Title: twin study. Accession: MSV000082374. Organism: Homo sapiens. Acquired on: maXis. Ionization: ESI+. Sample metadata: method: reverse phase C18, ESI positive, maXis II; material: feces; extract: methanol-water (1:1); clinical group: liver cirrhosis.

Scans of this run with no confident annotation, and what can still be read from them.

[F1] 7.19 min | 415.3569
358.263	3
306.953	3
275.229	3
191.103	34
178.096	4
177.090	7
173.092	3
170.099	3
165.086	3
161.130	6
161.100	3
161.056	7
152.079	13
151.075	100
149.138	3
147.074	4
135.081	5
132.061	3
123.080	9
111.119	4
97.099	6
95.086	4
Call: Best ion formula, uncertain: C28H47O2+. A better scan would help confirm this. Estimated probability 0.71.
Chance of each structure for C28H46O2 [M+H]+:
- CC(=CCCC1(C)CCc2cc(O)c(C)c(C)c2O1)CCCC(C)CCCC(C)C (6%)
- CC(C)=CCCC(C)CCCC(C)CCCC1(C)CCc2cc(O)c(C)c(C)c2O1 (5%)
- not listed (89%)
Assigned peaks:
- 123.080: C8H11O+
- 135.081: C9H11O+
- 151.075: C9H11O2+
- 177.090: C11H13O2+

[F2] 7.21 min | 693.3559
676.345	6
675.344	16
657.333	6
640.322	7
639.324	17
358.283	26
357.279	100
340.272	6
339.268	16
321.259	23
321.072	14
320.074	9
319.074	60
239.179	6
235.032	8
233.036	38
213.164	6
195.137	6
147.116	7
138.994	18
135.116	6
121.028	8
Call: Likely formula C41H53ClO7 ([M+H]+, ion C41H54ClO7+).

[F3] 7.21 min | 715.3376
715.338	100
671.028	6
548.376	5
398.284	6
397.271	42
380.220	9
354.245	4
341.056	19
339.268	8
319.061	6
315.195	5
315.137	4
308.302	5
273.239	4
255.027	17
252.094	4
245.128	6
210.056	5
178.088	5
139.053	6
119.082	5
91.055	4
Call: Likely formula C41H53ClO7 ([M+Na]+, ion C41H53ClNaO7+). This ion alone may not settle the call. Estimated probability 0.81.
Assigned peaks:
- 91.055: C7H7+
- 139.053: C11H7+
- 315.137: C22H19O2+
- 315.195: C20H27O3+
- 339.268: C24H35O+
- 715.338: C41H53ClNaO7+ precursor

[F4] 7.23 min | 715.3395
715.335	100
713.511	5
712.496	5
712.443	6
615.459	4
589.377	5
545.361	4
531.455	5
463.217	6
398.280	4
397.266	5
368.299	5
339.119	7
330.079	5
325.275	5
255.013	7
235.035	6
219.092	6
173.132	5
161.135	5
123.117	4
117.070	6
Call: Best ion formula, uncertain: C41H53ClNaO7+. This ion alone may not settle the call.

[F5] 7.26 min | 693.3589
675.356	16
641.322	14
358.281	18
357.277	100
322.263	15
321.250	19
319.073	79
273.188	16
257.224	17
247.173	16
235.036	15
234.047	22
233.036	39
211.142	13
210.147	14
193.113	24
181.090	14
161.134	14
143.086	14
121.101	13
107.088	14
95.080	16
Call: Best ion formula, uncertain: C41H54ClO7+. A better scan would help confirm this.

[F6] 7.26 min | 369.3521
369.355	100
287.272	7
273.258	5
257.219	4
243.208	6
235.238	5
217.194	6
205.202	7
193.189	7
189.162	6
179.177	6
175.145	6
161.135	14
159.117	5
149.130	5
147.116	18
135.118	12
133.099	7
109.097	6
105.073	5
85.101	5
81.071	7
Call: By mass alone: 147.116 C11H15+, 85.101 C6H13+.

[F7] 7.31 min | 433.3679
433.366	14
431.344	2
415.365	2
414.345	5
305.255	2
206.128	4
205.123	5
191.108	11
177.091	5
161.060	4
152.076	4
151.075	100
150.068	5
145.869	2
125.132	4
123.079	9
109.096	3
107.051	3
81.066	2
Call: Tentative formulas, best first: C28H49O3+, score 0.61. Top candidate: [M+H]+ of C28H48O3. If C28H49O3+: fragments: 177.091 C11H13O2+, 151.075 C9H11O2+, 123.079 C8H11O+.

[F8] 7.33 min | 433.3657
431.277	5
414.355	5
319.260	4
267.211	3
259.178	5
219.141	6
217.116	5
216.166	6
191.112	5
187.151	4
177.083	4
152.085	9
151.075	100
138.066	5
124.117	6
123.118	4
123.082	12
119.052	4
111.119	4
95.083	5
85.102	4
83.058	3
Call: Ion formula C26H50NaO3+; adduct and structure open. This ion alone may not settle the call.

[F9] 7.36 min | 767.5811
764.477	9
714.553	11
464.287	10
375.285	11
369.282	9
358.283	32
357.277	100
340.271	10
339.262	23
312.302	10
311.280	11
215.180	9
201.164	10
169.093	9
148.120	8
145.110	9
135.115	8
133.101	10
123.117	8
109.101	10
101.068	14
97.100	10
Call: Likely CC(CCC(=O)OC1CCC2(C)C(C1)CC(O)C1C2CCC2(C)C(C(C)CCC(=O)O)CCC12)C1CCC2C3CC(O)C4CC(O)CCC4(C)C3CCC12C or a close isomer (C48H78O7, [M+H]+). Likely class: Steroids and steroid derivatives. Estimated probability 0.74.
Assigned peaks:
- 97.100: C7H13+
- 109.101: C8H13+
- 123.117: C9H15+
- 133.101: C10H13+
- 201.164: C15H21+
- 357.277: C24H37O2+
- 714.553: C48H74O4+•

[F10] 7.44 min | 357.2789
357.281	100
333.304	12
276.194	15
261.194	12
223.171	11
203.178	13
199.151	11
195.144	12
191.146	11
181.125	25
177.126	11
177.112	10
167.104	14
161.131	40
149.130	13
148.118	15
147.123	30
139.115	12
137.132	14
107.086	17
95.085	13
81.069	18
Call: By mass alone: 161.131 C12H17+, 147.123 C5H15N4O+, 137.132 C10H17+, 95.085 C7H11+, 81.069 C6H9+.

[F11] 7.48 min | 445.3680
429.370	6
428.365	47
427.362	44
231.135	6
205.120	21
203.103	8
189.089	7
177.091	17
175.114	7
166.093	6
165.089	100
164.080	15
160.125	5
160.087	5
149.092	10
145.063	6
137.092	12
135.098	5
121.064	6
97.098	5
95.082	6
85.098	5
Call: Ion formula C29H49O3+; adduct and structure open. A better scan would help confirm this. Estimated probability 0.96.
Assigned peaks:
- 121.064: C8H9O+
- 145.063: C10H9O+
- 165.089: C10H13O2+
- 428.365: C29H48O2+•

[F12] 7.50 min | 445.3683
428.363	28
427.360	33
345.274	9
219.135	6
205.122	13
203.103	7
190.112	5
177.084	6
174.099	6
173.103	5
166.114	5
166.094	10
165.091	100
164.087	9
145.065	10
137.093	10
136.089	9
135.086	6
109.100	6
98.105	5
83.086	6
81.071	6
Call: Likely formula C29H48O3 ([M+H]+, ion C29H49O3+).

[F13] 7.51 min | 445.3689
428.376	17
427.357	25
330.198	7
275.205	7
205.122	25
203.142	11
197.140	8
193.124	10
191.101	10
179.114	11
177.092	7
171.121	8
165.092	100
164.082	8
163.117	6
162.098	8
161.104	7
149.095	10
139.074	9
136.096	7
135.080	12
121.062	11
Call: Best ion formula, uncertain: C29H49O3+.

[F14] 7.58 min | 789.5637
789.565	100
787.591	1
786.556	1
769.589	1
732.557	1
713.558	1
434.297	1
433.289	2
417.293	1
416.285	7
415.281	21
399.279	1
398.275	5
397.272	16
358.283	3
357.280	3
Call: Likely CC(CCC(=O)O)C1CCC2C3C(O)CC4CC(OC(=O)CCC(C)C5CCC6C7CCC8CC(O)CCC8(C)C7CC(O)C56C)CCC4(C)C3CCC12C or a close isomer (C48H78O7, [M+Na]+). Likely class: Steroids and steroid derivatives. Estimated probability 0.81.
Chance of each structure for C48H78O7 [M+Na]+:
- CC(CCC(=O)O)C1CCC2C3C(O)CC4CC(OC(=O)CCC(C)C5CCC6C7CCC8CC(O)CCC8(C)C7CC(O)C56C)CCC4(C)C3CCC12C (17%)
- CC(CCC(=O)OC1CCC2(C)C(CCC3C2CC(O)C2(C)C(C(C)CCC(=O)O)CCC32)C1)C1CCC2C3CCC4CC(O)CCC4(C)C3CC(O)C12C (10%)
- CC(CCC(=O)OC1CCC2(C)C(C1)CC(O)C1C2CCC2(C)C(C(C)CCC(=O)O)CCC12)C1CCC2C3C(O)CC4CC(O)CCC4(C)C3CCC12C (7%)
- CC(CCC(=O)OC1CC2CC(O)CCC2(C)C2CCC3(C)C(C(C)CCC(=O)O)CCC3C12)C1CCC2C3C(O)CC4CC(O)CCC4(C)C3CCC12C (4%)
- CC(CCC(=O)OC1CCC2(C)C(CCC3C2CC(O)C2(C)C(C(C)CCC(=O)O)CCC32)C1)C1CCC2C3C(O)CC4CC(O)CCC4(C)C3CCC12C (3%)
- not listed (59%)
Assigned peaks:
- 397.272: C26H37O3+
- 417.293: C24H42NaO4+
- 433.289: C24H42NaO5+
- 789.565: C48H78NaO7+ precursor

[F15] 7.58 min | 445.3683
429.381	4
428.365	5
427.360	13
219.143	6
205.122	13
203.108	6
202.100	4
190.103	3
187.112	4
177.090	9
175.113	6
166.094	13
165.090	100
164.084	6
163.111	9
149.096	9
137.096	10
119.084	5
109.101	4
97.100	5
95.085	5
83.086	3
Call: Best ion formula, uncertain: C29H49O3+. Likely class: Prenol lipids. Estimated probability 0.72.
Chance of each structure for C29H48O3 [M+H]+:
- Cc1c(C)c2c(c(C)c1O)CC(=O)C(C)(CCCC(C)CCCC(C)CCCC(C)C)O2 (7%)
- Cc1c(C)c2c(c(C)c1O)CCC(C)(CCCC(C)CCCC(C)CCCC1(C)CO1)O2 (in silico) (6%)
- Cc1c(C)c2c(c(C)c1O)CCC(C)(CCCC(C)CCCC(C)CCCC(C)C=O)O2 (in silico) (5%)
- not listed (82%)
Assigned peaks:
- 95.085: C7H11+
- 97.100: C7H13+
- 119.084: C9H11+
- 137.096: C9H13O+
- 149.096: C10H13O+
- 163.111: C11H15O+
- 165.090: C10H13O2+
- 177.090: C11H13O2+

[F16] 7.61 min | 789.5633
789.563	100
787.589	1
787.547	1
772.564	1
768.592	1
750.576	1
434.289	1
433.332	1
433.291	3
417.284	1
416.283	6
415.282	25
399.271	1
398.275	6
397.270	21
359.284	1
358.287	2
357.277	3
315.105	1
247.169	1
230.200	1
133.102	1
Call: Likely CC(CCC(=O)O)C1CCC2C3C(O)CC4CC(OC(=O)CCC(C)C5CCC6C7CCC8CC(O)CCC8(C)C7CC(O)C56C)CCC4(C)C3CCC12C or a close isomer (C48H78O7, [M+Na]+). Likely class: Steroids and steroid derivatives. Estimated probability 0.82.
Chance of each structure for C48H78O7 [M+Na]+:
- CC(CCC(=O)O)C1CCC2C3C(O)CC4CC(OC(=O)CCC(C)C5CCC6C7CCC8CC(O)CCC8(C)C7CC(O)C56C)CCC4(C)C3CCC12C (18%)
- CC(CCC(=O)OC1CCC2(C)C(CCC3C2CC(O)C2(C)C(C(C)CCC(=O)O)CCC32)C1)C1CCC2C3CCC4CC(O)CCC4(C)C3CC(O)C12C (10%)
- CC(CCC(=O)OC1CCC2(C)C(C1)CC(O)C1C2CCC2(C)C(C(C)CCC(=O)O)CCC12)C1CCC2C3C(O)CC4CC(O)CCC4(C)C3CCC12C (7%)
- CC(CCC(=O)OC1CC2CC(O)CCC2(C)C2CCC3(C)C(C(C)CCC(=O)O)CCC3C12)C1CCC2C3C(O)CC4CC(O)CCC4(C)C3CCC12C (4%)
- CC(CCC(=O)OC1CCC2(C)C(CCC3C2CC(O)C2(C)C(C(C)CCC(=O)O)CCC32)C1)C1CCC2C3C(O)CC4CC(O)CCC4(C)C3CCC12C (3%)
- not listed (58%)
Assigned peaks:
- 357.277: C24H37O2+
- 789.563: C48H78NaO7+ precursor

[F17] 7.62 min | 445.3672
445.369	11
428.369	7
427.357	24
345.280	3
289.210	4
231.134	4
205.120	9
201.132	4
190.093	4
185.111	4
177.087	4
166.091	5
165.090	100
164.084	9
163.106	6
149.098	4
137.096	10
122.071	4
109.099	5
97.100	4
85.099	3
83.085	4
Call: Likely formula C29H48O3 ([M+H]+, ion C29H49O3+). A better scan would help confirm this. Estimated probability 0.73.
Assigned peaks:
- 137.096: C9H13O+
- 165.090: C10H13O2+
- 205.120: C13H17O2+
- 427.357: C29H47O2+ (loss of H2O)
- 445.369: C29H49O3+ precursor

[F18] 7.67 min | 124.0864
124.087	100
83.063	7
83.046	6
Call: Ion formula C6H10N3+; adduct and structure open. A better scan would help confirm this.

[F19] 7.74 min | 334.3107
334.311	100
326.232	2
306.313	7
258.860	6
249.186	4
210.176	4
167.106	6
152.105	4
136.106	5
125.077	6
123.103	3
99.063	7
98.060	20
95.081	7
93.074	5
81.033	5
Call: Losses from the precursor: CO to 306.313. By mass alone: 98.060 C5H8NO+, 81.033 C5H5O+.

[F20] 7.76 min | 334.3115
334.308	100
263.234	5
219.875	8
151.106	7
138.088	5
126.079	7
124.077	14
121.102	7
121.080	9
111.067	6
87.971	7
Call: Best ion formula, uncertain: C22H40NO+. A better scan would help confirm this.

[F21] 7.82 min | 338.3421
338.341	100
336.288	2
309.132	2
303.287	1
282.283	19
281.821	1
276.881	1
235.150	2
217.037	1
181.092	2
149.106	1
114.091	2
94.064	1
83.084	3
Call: Ion formula C22H44NO+; adduct and structure open. A better scan would help confirm this.

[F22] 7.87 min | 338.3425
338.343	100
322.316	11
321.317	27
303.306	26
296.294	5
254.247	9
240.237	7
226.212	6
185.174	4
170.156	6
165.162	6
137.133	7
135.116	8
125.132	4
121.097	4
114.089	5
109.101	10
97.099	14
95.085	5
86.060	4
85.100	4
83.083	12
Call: Losses from the precursor: C3H6 to 296.294. By mass alone: 135.116 C10H15+, 125.132 C9H17+, 109.101 C8H13+, 95.085 C7H11+, 86.060 C4H8NO+.
